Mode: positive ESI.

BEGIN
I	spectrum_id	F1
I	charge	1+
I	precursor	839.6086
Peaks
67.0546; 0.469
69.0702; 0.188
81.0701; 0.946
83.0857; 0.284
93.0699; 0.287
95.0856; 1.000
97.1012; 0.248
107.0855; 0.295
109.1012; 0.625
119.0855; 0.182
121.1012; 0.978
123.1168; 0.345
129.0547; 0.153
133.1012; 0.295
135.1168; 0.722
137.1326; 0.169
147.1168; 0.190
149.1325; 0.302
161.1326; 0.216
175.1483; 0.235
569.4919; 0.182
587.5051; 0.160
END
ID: By mass alone: 161.1326 C12H17+, 149.1325 C11H17+, 147.1168 C11H15+, 137.1326 C10H17+, 135.1168 C10H15+, 133.1012 C10H13+, 129.0547 C6H9O3+, 123.1168 C9H15+, 119.0855 C9H11+, 109.1012 C8H13+, 107.0855 C8H11+, 97.1012 C7H13+, 95.0856 C7H11+, 93.0699 C7H9+, 83.0857 C6H11+, 81.0701 C6H9+, 69.0702 C5H9+, 67.0546 C5H7+. Formula: undetermined. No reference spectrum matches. It comes off at 4.5 min.

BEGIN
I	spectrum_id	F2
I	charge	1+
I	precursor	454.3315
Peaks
67.0546; 0.014 (C5H7+)
81.0701; 0.018 (C6H9+)
93.0697; 0.011 (C7H9+)
95.0855; 0.029 (C7H11+)
105.0698; 0.009 (C8H9+)
107.0853; 0.015 (C8H11+)
109.1014; 0.014 (C8H13+)
119.0859; 0.013 (C9H11+)
121.1009; 0.013
124.0393; 0.162 (C6H6NO2+)
125.0428; 0.070
126.0451; 0.022
126.0534; 0.020
131.0852; 0.009 (C10H11+)
133.1007; 0.008 (C10H13+)
138.0544; 0.011 (C7H8NO2+)
140.0337; 0.009 (C6H6NO3+)
144.0293; 0.022
164.0705; 0.192 (C9H10NO2+)
204.1016; 0.008 (C12H14NO2+)
436.2312; 0.009
454.3307; 1.000 (C29H44NO3+ precursor)
END
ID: Best ion formula, uncertain: C29H44NO3+. Confidence 0.80. It comes off at 4.4 min.

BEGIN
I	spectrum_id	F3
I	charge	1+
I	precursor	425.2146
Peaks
67.0546; 0.064 (C5H7+)
69.0702; 0.058 (C5H9+)
81.0700; 0.144 (C6H9+)
83.0857; 0.047 (C6H11+)
93.0699; 0.066 (C7H9+)
95.0855; 0.142 (C7H11+)
107.0855; 0.076 (C8H11+)
109.1012; 0.086 (C8H13+)
119.0856; 0.041 (C9H11+)
121.1011; 0.101
123.1167; 0.052 (C9H15+)
127.0377; 0.055
133.1013; 0.048 (C10H13+)
135.1167; 0.062 (C10H15+)
147.1168; 0.047 (C11H15+)
149.1326; 0.042 (C11H17+)
153.0546; 0.101 (C8H9O3+)
163.0730; 0.148 (C8H12NaO2+)
275.0893; 0.056
285.1306; 0.206 (C12H22NaO6+)
321.1671; 0.188 (C16H26NaO5+)
425.2143; 1.000 (C20H34NaO8+ precursor)
END
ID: Best ion formula, uncertain: C20H34NaO8+. Confidence 0.57. It comes off at 4.5 min.

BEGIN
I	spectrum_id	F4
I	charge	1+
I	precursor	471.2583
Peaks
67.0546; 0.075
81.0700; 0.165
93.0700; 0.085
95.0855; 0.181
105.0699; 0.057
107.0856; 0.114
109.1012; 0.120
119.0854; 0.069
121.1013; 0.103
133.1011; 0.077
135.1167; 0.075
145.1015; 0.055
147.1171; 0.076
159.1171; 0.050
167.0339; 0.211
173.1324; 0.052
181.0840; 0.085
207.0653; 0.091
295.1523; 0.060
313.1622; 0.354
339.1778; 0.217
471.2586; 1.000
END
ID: By mass alone: 173.1324 C13H17+, 159.1171 C12H15+, 147.1171 C11H15+, 145.1015 C11H13+, 135.1167 C10H15+, 133.1011 C10H13+, 119.0854 C9H11+, 109.1012 C8H13+, 107.0856 C8H11+, 105.0699 C8H9+, 95.0855 C7H11+, 93.0700 C7H9+, 81.0700 C6H9+, 67.0546 C5H7+. Formula: undetermined. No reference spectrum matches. It comes off at 4.4 min.

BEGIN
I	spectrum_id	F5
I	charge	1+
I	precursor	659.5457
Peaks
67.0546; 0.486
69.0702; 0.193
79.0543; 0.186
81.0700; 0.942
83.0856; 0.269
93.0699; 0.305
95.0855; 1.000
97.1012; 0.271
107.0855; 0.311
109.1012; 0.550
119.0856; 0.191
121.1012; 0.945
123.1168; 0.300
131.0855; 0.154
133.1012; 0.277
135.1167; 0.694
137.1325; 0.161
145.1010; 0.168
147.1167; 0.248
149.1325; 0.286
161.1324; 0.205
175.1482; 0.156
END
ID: Ranked ion formulas (unconfirmed): C38H75O8+ (100% of fragment height). The first would be C38H74O8 as [M+H]+. Assuming C38H75O8+: main product ions: 175.1482 C13H19+, 161.1324 C12H17+, 149.1325 C11H17+, 147.1167 C11H15+, 145.1010 C11H13+, 137.1325 C10H17+, 135.1167 C10H15+, 133.1012 C10H13+, 131.0855 C10H11+, 123.1168 C9H15+, 119.0856 C9H11+, 109.1012 C8H13+, 107.0855 C8H11+, 97.1012 C7H13+, 95.0855 C7H11+, 93.0699 C7H9+, 83.0856 C6H11+, 81.0700 C6H9+, 79.0543 C6H7+, 69.0702 C5H9+, 67.0546 C5H7+. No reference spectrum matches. It comes off at 4.5 min.

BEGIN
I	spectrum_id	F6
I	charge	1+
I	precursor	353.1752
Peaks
69.0702; 0.572 (C5H9+)
81.0700; 0.087 (C6H9+)
95.0856; 0.105 (C7H11+)
105.0335; 1.000 (C7H5O+)
105.0698; 0.058 (C8H9+)
107.0855; 0.068 (C8H11+)
123.0804; 0.080 (C8H11O+)
123.1168; 0.063 (C9H15+)
131.0855; 0.116 (C10H11+)
133.0647; 0.080 (C9H9O+)
161.1325; 0.072 (C12H17+)
169.0132; 0.629
171.1168; 0.054 (C13H15+)
189.1273; 0.211 (C13H17O+)
229.0496; 0.678 (C13H9O4+)
249.0910; 0.081 (C17H13O2+)
267.1016; 0.235 (C17H15O3+ loss of C5H10O)
279.1017; 0.104 (C18H15O3+ loss of C4H10O)
285.1121; 0.237 (C17H17O4+ loss of C5H8)
297.1121; 0.079 (C18H17O4+ loss of C4H8)
335.1639; 0.166 (C22H23O3+ loss of H2O)
353.1755; 0.146 (C22H25O4+ precursor)
END
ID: Best ion formula, uncertain: C22H25O4+. Confidence 0.70. It comes off at 4.7 min.

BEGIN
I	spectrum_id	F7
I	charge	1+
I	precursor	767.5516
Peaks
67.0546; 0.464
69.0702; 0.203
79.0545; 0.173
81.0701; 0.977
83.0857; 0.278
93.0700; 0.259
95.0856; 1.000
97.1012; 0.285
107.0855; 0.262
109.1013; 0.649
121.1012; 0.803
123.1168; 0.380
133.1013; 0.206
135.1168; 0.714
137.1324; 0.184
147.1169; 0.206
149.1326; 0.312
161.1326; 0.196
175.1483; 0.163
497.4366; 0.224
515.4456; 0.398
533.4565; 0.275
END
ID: By mass alone: 161.1326 C12H17+, 149.1326 C11H17+, 147.1169 C11H15+, 137.1324 C10H17+, 135.1168 C10H15+, 133.1013 C10H13+, 123.1168 C9H15+, 109.1013 C8H13+, 107.0855 C8H11+, 97.1012 C7H13+, 95.0856 C7H11+, 93.0700 C7H9+, 83.0857 C6H11+, 81.0701 C6H9+, 79.0545 C6H7+, 69.0702 C5H9+, 67.0546 C5H7+. Formula: undetermined. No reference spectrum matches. It comes off at 4.7 min.

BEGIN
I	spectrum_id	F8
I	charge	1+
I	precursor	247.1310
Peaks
81.0701; 0.201 (C6H9+)
93.0700; 0.179 (C7H9+)
95.0856; 0.222 (C7H11+)
105.0699; 0.147 (C8H9+)
107.0856; 0.167 (C8H11+)
119.0855; 0.163 (C9H11+)
121.0648; 0.135 (C8H9O+)
121.1012; 0.149
124.0870; 0.164
131.0856; 0.188 (C10H11+)
133.1012; 0.149 (C10H13+)
145.1012; 0.225 (C11H13+)
147.1168; 0.134 (C11H15+)
159.1169; 0.150 (C12H15+ loss of CH5NaO3)
163.0753; 0.125 (C10H11O2+ loss of C3H9NaO)
173.1325; 0.187 (C13H17+ loss of H3NaO3)
187.1481; 0.351
201.1275; 0.234
201.1636; 0.149
229.1593; 0.121
229.1947; 0.120
247.1308; 1.000 (C13H20NaO3+ precursor)
END
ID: Best ion formula, uncertain: C13H20NaO3+. Another ion of the same compound would help confirm this. Confidence 0.67. It comes off at 4.6 min.

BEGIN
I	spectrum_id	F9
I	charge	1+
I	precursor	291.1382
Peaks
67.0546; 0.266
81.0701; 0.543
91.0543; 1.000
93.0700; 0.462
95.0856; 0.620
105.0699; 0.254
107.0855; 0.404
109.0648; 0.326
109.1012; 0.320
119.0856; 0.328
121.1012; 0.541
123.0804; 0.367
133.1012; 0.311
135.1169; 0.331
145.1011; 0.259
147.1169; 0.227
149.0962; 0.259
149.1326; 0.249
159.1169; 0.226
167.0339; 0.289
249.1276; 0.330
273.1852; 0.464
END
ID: Losses from the precursor: C2H2O to 249.1276. Ranked ion formulas (unconfirmed): C20H19O2+ (90% of fragment height). Assuming C20H19O2+: main product ions: 249.1276 C18H17O+, 159.1169 C12H15+, 149.0962 C10H13O+, 145.1011 C11H13+, 133.1012 C10H13+, 123.0804 C8H11O+, 119.0856 C9H11+, 109.1012 C8H13+, 109.0648 C7H9O+, 107.0855 C8H11+, 105.0699 C8H9+, 95.0856 C7H11+, 93.0700 C7H9+, 91.0543 C7H7+, 81.0701 C6H9+, 67.0546 C5H7+. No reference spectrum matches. It comes off at 4.8 min.

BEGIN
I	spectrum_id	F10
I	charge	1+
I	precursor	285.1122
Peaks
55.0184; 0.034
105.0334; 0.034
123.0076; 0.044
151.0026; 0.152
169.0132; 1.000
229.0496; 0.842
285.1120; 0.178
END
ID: Ion C17H17O4+, likely [M+H]+ of C17H16O4; structure open. It comes off at 4.7 min.

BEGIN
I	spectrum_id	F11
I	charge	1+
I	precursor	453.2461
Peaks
67.0546; 0.016 (C5H7+)
70.0655; 0.017
81.0701; 0.037 (C6H9+)
93.0698; 0.022 (C7H9+)
95.0855; 0.045 (C7H11+)
105.0698; 0.016 (C8H9+)
107.0857; 0.031 (C8H11+)
109.1012; 0.039 (C8H13+)
119.0858; 0.020 (C9H11+)
121.1012; 0.028
133.1010; 0.022 (C10H13+)
135.1170; 0.024 (C10H15+)
145.1013; 0.016 (C11H13+)
147.1169; 0.018 (C11H15+)
155.0680; 0.064 (C6H12NaO3+)
159.1168; 0.023 (C12H15+)
163.0731; 0.137 (C8H12NaO2+)
173.1328; 0.016 (C13H17+)
181.0835; 0.020 (C8H14NaO3+)
313.1621; 0.225 (C14H26NaO6+)
321.1678; 0.073 (C16H26NaO5+)
453.2457; 1.000 (C22H38NaO8+ precursor)
END
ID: Best ion formula, uncertain: C22H38NaO8+. Another ion of the same compound would help confirm this. Confidence 0.55. It comes off at 4.7 min.

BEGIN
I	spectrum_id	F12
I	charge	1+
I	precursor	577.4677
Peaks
67.0546; 0.510 (C5H7+)
69.0702; 0.248 (C5H9+)
81.0701; 0.939 (C6H9+)
83.0857; 0.304 (C6H11+)
93.0699; 0.379 (C7H9+)
95.0856; 1.000 (C7H11+)
97.1012; 0.248 (C7H13+)
107.0855; 0.359 (C8H11+)
109.1012; 0.632 (C8H13+)
119.0853; 0.246 (C9H11+)
121.1012; 0.901
123.1169; 0.333 (C9H15+)
125.0597; 0.256 (C7H9O2+)
133.1013; 0.325 (C10H13+)
135.1168; 0.717 (C10H15+)
147.1170; 0.223 (C11H15+)
149.1326; 0.306 (C11H17+)
161.1325; 0.217 (C12H17+)
175.1480; 0.215 (C13H19+)
329.1018; 0.888
469.4047; 0.260
487.4143; 0.300 (C32H55O3+ loss of H10O5)
END
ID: Ion C32H65O8+, likely [M+H]+ of C32H64O8; structure open. Confidence 0.85. It comes off at 4.6 min.
Possible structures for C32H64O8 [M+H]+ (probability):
  OCC1(CO)CCCCCCCCCCCCCCCCCCCCC(CO)(CO)C(CO)(CO)C1(CO)CO, p=0.21
  cyclodotriacontane-1,1,2,2,3,3,4,4-octol, OC1(O)CCCCCCCCCCCCCCCCCCCCCCCCCCCCC(O)(O)C(O)(O)C1(O)O, p=0.07
  not listed, p=0.72

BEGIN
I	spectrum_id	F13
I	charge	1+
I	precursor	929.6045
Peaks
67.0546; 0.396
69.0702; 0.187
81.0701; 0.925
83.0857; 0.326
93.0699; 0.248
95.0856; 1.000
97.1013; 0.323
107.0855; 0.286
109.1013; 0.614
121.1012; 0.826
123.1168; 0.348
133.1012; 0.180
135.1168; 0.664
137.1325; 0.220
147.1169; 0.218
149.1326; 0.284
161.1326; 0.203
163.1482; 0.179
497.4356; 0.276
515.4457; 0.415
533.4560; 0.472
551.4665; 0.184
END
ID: By mass alone: 163.1482 C12H19+, 161.1326 C12H17+, 149.1326 C11H17+, 147.1169 C11H15+, 137.1325 C10H17+, 135.1168 C10H15+, 133.1012 C10H13+, 123.1168 C9H15+, 109.1013 C8H13+, 107.0855 C8H11+, 97.1013 C7H13+, 95.0856 C7H11+, 93.0699 C7H9+, 83.0857 C6H11+, 81.0701 C6H9+, 69.0702 C5H9+, 67.0546 C5H7+. Formula: undetermined. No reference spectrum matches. It comes off at 4.7 min.

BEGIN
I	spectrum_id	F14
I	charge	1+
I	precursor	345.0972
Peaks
67.0546; 0.024 (C5H7+)
81.0700; 0.052 (C6H9+)
93.0700; 0.030 (C7H9+)
95.0855; 0.060 (C7H11+)
107.0856; 0.037 (C8H11+)
109.1012; 0.036
119.0854; 0.031 (C9H11+)
121.1012; 0.033
133.1013; 0.042 (C10H13+)
135.1168; 0.026
145.1010; 0.025 (C11H13+)
147.1168; 0.027
159.1170; 0.028
165.0546; 0.027 (C9H9O3+)
226.2167; 0.075
257.1536; 0.053
284.0677; 0.092 (C16H12O5+•)
285.1484; 0.054
312.0628; 0.164 (C17H12O6+•)
327.2317; 0.031
330.0733; 0.260 (C17H14O7+•)
345.0969; 1.000 (C18H17O7+ precursor)
END
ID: Tentatively Cirsilineol, COc1cc(-c2cc(=O)c3c(O)c(OC)c(OC)cc3o2)ccc1O or a related isomer (C18H16O7, [M+H]+). Confidence 0.52. It comes off at 4.8 min.
Possible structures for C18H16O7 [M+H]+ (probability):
  Eupatilin, COc1ccc(-c2cc(=O)c3c(O)c(OC)c(O)cc3o2)cc1OC, p=0.28
  Cirsilineol, COc1cc(-c2cc(=O)c3c(O)c(OC)c(OC)cc3o2)ccc1O, p=0.13
  Eupatorin, COc1ccc(-c2cc(=O)c3c(O)c(OC)c(OC)cc3o2)cc1O, p=0.10
  not listed, p=0.49

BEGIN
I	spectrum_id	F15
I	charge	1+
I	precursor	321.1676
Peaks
67.0547; 0.191 (C5H7+)
81.0701; 0.309 (C6H9+)
85.0286; 0.268 (C4H5O2+)
91.0543; 0.150 (C7H7+)
93.0699; 0.200 (C7H9+)
95.0856; 0.318 (C7H11+)
99.0441; 0.412 (C5H7O2+)
101.0234; 0.160 (C4H5O3+)
105.0699; 0.639 (C8H9+)
107.0856; 0.189 (C8H11+)
109.0649; 0.193 (C7H9O+)
109.1013; 0.244 (C8H13+)
111.0440; 0.164 (C6H7O2+)
119.0856; 0.635 (C9H11+)
121.1012; 0.199
123.0805; 0.277 (C8H11O+)
137.0962; 0.340 (C9H13O+)
147.0804; 0.353 (C10H11O+)
165.0911; 0.946 (C10H13O2+)
183.1018; 0.462 (C10H15O3+)
219.0787; 0.330
321.1673; 1.000 (C16H26NaO5+ precursor)
END
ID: Best ion formula, uncertain: C16H26NaO5+. Another ion of the same compound would help confirm this. Confidence 0.78. It comes off at 4.7 min.

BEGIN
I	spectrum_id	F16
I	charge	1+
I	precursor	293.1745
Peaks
67.0546; 0.113 (C5H7+)
69.0702; 0.116 (C5H9+)
81.0701; 0.191 (C6H9+)
83.0493; 0.119 (C5H7O+)
93.0699; 0.141 (C7H9+)
95.0856; 0.217 (C7H11+)
105.0699; 0.117 (C8H9+)
107.0855; 0.184 (C8H11+)
109.1012; 0.132 (C8H13+)
119.0855; 0.143 (C9H11+)
121.1012; 0.168
123.0804; 0.109 (C8H11O+)
133.1013; 0.125 (C10H13+)
135.1168; 0.149 (C10H15+)
145.1012; 0.142 (C11H13+)
147.1169; 0.126 (C11H15+)
149.0961; 0.113 (C10H13O+)
159.1169; 0.132 (C12H15+)
163.1118; 0.126 (C11H15O+)
167.0704; 0.110 (C9H11O3+)
275.2004; 0.273
293.1740; 1.000 (C17H25O4+ precursor)
END
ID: Ion formula C17H25O4+; adduct and structure open. A better scan would help confirm this. Confidence 0.95. It comes off at 4.4 min.

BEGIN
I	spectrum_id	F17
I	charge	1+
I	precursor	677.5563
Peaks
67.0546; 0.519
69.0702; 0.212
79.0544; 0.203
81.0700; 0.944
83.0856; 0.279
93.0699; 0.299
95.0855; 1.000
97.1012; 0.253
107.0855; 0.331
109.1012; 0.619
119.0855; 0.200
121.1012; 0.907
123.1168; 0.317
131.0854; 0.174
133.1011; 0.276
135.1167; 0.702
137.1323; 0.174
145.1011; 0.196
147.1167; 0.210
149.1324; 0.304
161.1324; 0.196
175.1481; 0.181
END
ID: Ranked ion formulas (unconfirmed): C38H77O9+ (100% of fragment height). The first would be C38H76O9 as [M+H]+. Assuming C38H77O9+: peaks explained: 175.1481 C13H19+, 161.1324 C12H17+, 149.1324 C11H17+, 147.1167 C11H15+, 145.1011 C11H13+, 137.1323 C10H17+, 135.1167 C10H15+, 133.1011 C10H13+, 131.0854 C10H11+, 123.1168 C9H15+, 119.0855 C9H11+, 109.1012 C8H13+, 107.0855 C8H11+, 97.1012 C7H13+, 95.0855 C7H11+, 93.0699 C7H9+, 83.0856 C6H11+, 81.0700 C6H9+, 79.0544 C6H7+, 69.0702 C5H9+, 67.0546 C5H7+. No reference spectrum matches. It comes off at 4.5 min.

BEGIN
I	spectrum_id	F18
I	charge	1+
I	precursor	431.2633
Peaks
67.0546; 0.053 (C5H7+)
69.0702; 0.143 (C5H9+)
79.0544; 0.048 (C6H7+)
81.0701; 0.772 (C6H9+)
93.0698; 0.060 (C7H9+)
95.0856; 0.731 (C7H11+)
97.0648; 0.068 (C6H9O+)
99.0805; 0.810 (C6H11O+)
105.0699; 0.043 (C8H9+)
107.0856; 0.052 (C8H11+)
109.1012; 0.047 (C8H13+)
115.0754; 0.365 (C6H11O2+)
119.0854; 0.033
121.1014; 0.042
123.0804; 0.927 (C8H11O+)
123.1166; 0.033
125.0961; 0.046 (C8H13O+)
133.0859; 0.033
135.1168; 0.039
136.0618; 0.058
141.0910; 1.000 (C8H13O2+)
159.1017; 0.329 (C8H15O3+)
END
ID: Ion C22H39O8+, likely [M+H]+ of C22H38O8; structure open. Confidence 0.73. It comes off at 4.6 min.

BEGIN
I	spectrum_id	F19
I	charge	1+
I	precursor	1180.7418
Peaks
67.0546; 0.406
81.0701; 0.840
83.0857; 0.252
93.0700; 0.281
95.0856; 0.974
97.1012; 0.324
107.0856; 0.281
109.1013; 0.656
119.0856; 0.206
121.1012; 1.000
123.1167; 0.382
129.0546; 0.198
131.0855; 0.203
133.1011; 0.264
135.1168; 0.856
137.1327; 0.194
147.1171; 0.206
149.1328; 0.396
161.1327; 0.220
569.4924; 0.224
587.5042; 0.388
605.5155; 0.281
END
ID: By mass alone: 161.1327 C12H17+, 149.1328 C11H17+, 147.1171 C11H15+, 137.1327 C10H17+, 135.1168 C10H15+, 133.1011 C10H13+, 131.0855 C10H11+, 129.0546 C6H9O3+, 123.1167 C9H15+, 119.0856 C9H11+, 109.1013 C8H13+, 107.0856 C8H11+, 97.1012 C7H13+, 95.0856 C7H11+, 93.0700 C7H9+, 83.0857 C6H11+, 81.0701 C6H9+, 67.0546 C5H7+. Formula: undetermined. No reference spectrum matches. It comes off at 4.5 min.

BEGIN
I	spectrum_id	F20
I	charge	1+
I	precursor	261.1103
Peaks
81.0700; 0.758 (C6H9+)
93.0698; 0.585 (C7H9+)
95.0854; 0.793 (C7H11+)
105.0699; 0.759 (C8H9+)
107.0855; 0.662 (C8H11+)
109.1010; 0.420 (C8H13+)
119.0855; 0.958 (C9H11+)
121.1010; 0.753
133.1011; 1.000 (C10H13+)
135.1167; 0.512 (C10H15+)
145.1011; 0.697 (C11H13+)
147.1167; 0.870 (C11H15+)
159.1169; 0.674 (C12H15+)
161.1324; 0.704
173.1323; 0.470
201.1636; 0.885
219.1380; 0.398
225.0910; 0.393
243.1014; 0.928
243.1742; 0.667
243.2108; 0.417
261.1102; 0.995 (C13H18NaO4+ precursor)
END
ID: Best ion formula, uncertain: C13H18NaO4+. A better scan would help confirm this. Confidence 0.65. It comes off at 4.4 min.

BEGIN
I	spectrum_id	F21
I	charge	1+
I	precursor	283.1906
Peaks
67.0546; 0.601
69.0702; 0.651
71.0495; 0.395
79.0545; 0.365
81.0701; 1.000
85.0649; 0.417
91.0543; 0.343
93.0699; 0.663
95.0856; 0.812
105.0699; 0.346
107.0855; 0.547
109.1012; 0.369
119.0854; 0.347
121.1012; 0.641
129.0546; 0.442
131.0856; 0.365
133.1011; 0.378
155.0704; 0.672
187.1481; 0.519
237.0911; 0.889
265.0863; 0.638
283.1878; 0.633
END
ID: By mass alone: 155.0704 C8H11O3+, 133.1011 C10H13+, 129.0546 C6H9O3+, 119.0854 C9H11+, 109.1012 C8H13+, 107.0855 C8H11+, 105.0699 C8H9+, 95.0856 C7H11+, 93.0699 C7H9+, 91.0543 C7H7+, 85.0649 C5H9O+, 81.0701 C6H9+, 79.0545 C6H7+, 71.0495 C4H7O+, 69.0702 C5H9+, 67.0546 C5H7+. Possible markers: 91.0543 (benzyl or tropylium). Formula: undetermined. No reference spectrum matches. It comes off at 4.6 min.

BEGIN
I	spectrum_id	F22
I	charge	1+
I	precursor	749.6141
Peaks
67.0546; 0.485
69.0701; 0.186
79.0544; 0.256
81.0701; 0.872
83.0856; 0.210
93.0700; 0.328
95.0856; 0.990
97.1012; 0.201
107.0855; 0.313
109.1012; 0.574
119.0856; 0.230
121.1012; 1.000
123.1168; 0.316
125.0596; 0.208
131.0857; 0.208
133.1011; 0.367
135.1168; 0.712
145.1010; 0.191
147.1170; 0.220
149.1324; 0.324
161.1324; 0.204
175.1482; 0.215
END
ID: Ranked ion formulas (unconfirmed): C42H85O10+ (100% of fragment height). The first would be C42H84O10 as [M+H]+. Assuming C42H85O10+: fragment formulas: 175.1482 C13H19+, 161.1324 C12H17+, 149.1324 C11H17+, 147.1170 C11H15+, 145.1010 C11H13+, 135.1168 C10H15+, 133.1011 C10H13+, 131.0857 C10H11+, 125.0596 C7H9O2+, 123.1168 C9H15+, 119.0856 C9H11+, 109.1012 C8H13+, 107.0855 C8H11+, 97.1012 C7H13+, 95.0856 C7H11+, 93.0700 C7H9+, 83.0856 C6H11+, 81.0701 C6H9+, 79.0544 C6H7+, 69.0701 C5H9+, 67.0546 C5H7+. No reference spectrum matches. It comes off at 4.6 min.

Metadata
Source given for the study: environmental samples
Acquired on: Q Exactive
Study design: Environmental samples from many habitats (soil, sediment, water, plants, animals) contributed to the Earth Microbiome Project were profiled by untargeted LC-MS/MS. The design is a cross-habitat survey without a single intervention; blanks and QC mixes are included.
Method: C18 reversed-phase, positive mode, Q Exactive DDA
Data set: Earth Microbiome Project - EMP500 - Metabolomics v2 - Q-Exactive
